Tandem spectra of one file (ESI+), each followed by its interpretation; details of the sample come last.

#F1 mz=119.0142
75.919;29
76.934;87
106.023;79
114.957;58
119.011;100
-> Reads as inorganic or metal-containing ion. A better scan would help confirm this. Confidence 0.77. It comes off at 693 s.

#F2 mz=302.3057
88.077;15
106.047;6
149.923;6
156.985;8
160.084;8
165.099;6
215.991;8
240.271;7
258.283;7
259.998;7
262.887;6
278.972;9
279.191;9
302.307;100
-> Best ion formula, uncertain: C18H40NO2+. It comes off at 694 s.

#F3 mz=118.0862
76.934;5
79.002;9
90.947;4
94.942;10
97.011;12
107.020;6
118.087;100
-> Best ion formula, uncertain: C5H12NO2+. It comes off at 698 s.

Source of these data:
Instrument: maXis 4G
Sample metadata: run type: blank
Title: AMG Bloom Attack
Tags: bacteria, cultures, bloom
Repository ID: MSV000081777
